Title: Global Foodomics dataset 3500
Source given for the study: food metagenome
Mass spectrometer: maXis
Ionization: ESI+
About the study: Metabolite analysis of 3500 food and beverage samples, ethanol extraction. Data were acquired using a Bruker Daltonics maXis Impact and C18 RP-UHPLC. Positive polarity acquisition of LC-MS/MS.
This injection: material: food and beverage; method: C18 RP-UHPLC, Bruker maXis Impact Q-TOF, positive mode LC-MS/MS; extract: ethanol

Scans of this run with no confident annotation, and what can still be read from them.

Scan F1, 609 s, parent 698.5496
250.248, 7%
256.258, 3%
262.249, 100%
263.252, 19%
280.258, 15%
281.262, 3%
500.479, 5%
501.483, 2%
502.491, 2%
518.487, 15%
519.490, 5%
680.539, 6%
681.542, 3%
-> Tentative composition C40H74NO8+. What was isolated is the M+2 isotope of that ion.

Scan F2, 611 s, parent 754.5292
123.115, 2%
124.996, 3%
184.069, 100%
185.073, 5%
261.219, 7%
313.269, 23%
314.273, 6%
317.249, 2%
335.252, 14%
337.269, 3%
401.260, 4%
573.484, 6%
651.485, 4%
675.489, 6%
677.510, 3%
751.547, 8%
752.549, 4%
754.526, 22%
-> Tentative composition C42H75NO8P+. What was isolated is the M+2 isotope of that ion.

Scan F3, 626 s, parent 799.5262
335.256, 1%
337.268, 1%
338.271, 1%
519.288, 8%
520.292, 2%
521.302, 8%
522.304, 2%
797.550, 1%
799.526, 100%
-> Tentative composition C45H77NaO8P+. This ion alone may not settle the call.
Annotated peaks: 335.256 = C19H36NaO3+ | 519.288 = C29H44O6P+ | 799.526 = precursor

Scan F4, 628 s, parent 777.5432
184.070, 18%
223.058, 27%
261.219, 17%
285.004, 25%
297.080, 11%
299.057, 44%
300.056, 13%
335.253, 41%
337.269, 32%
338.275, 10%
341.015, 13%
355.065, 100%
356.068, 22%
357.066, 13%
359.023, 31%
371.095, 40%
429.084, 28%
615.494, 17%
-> Likely siloxane background ion.

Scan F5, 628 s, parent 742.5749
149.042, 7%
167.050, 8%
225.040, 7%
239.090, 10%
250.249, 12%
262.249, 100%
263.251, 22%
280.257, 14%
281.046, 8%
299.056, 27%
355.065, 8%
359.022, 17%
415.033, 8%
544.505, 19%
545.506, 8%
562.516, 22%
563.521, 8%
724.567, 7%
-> The ion is C42H81NO7P+. This scan alone may not settle the call. Some main peaks are unassigned, so the spectrum may be mixed.

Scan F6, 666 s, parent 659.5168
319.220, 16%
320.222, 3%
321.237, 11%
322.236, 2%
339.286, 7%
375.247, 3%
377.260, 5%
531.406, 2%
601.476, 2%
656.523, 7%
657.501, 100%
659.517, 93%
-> Tentative composition C39H70NaO6+.

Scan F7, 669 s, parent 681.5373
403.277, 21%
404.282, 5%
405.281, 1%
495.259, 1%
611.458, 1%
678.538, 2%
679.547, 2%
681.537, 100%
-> Ranked ion formulas (unconfirmed): C44H74O3P+, score 0.09.

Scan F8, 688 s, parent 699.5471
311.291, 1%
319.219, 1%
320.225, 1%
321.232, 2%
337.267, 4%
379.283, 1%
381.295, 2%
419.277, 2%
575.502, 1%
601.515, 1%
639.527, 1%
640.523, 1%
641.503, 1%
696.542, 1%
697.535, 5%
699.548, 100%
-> Likely inorganic or metal-containing ion. This scan alone may not settle the call.

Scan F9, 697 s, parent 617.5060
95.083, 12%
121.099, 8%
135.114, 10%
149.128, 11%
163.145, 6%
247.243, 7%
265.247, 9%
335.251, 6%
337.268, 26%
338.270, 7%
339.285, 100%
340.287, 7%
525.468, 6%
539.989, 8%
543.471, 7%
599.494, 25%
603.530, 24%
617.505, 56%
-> Neutral losses: H2O to 599.494. Low-mass fragments fit 149.128 C6H17N2O2+.

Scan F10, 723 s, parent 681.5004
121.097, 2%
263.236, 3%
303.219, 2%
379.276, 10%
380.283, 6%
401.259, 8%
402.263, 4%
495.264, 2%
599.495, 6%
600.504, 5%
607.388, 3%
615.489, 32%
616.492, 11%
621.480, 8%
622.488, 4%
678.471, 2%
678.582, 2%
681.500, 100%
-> Neutral losses: C2H4O2 to 621.480. Low-mass fragments fit 121.097 C4H13N2O2+.
